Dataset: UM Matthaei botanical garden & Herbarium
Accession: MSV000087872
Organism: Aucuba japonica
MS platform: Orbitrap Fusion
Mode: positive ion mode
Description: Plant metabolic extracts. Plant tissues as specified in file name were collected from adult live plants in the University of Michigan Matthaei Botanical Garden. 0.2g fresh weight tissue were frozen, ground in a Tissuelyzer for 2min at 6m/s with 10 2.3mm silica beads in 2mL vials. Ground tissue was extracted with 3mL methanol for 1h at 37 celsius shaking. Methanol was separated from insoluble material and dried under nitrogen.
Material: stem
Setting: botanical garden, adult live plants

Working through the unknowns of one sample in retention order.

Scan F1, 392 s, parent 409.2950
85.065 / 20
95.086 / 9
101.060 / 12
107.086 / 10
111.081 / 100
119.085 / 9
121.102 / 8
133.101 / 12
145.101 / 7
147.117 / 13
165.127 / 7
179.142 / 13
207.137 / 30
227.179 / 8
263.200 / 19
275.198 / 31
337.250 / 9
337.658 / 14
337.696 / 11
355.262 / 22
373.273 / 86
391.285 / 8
Likely formula C24H40O5 ([M+H]+, ion C24H41O5+).

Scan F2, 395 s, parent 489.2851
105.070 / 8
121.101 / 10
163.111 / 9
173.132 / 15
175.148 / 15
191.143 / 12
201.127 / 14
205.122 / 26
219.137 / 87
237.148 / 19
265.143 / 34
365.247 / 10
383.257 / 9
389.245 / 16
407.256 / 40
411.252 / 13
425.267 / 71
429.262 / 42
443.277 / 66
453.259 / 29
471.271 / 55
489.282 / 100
Fragments with one fitting formula: 173.132 C13H17+, 121.101 C9H13+, 105.070 C8H9+. No formula scored well. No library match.

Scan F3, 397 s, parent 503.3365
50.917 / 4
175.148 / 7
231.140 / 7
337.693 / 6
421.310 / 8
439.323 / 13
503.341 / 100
Tentative composition C30H47O6+. Estimated probability 0.77.
Assigned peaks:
175.148 C13H19+
231.140 C15H19O2+
421.310 C29H41O2+ loss of CH6O4
439.323 C29H43O3+ loss of CH2O2 + H2O
503.341 precursor

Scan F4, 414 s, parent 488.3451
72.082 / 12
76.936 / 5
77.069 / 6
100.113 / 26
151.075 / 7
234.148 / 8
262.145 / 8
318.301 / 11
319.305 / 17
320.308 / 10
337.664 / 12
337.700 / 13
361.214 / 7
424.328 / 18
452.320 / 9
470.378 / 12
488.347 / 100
The ion is C30H47O5+. What was isolated is the M+1 isotope of that ion.

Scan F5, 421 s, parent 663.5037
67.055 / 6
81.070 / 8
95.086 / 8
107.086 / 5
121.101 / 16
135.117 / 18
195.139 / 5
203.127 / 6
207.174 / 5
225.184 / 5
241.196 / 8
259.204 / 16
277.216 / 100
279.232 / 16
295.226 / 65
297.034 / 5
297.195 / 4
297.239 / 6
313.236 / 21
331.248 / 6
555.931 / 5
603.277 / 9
Fragments with one fitting formula: 135.117 C10H15+, 121.101 C9H13+, 107.086 C8H11+, 95.086 C7H11+, 81.070 C6H9+, 67.055 C5H7+. No formula scored well. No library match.

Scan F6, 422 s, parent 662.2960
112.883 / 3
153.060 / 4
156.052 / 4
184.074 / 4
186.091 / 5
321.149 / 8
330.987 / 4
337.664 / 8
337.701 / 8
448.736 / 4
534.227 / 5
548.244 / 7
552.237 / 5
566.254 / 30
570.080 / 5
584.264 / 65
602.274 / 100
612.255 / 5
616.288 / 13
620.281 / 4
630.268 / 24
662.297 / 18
Tentative composition C41H41N3NaO4+. This ion alone may not settle the call.

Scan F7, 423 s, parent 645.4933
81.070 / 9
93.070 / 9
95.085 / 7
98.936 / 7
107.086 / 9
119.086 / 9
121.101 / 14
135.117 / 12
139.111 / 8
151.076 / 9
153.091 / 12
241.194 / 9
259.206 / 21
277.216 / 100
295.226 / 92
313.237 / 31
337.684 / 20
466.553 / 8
Fragments with one fitting formula: 151.076 C9H11O2+, 135.117 C10H15+, 121.101 C9H13+, 119.086 C9H11+, 107.086 C8H11+, 95.085 C7H11+, 93.070 C7H9+, 81.070 C6H9+. No formula scored well. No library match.

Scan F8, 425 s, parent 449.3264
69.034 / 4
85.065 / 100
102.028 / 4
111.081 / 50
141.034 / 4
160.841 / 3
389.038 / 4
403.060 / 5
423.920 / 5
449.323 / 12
Tentative composition C27H45O5+. This ion alone may not settle the call. Estimated probability 0.69.
Assigned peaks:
85.065 C5H9O+
111.081 C7H11O+
449.323 precursor
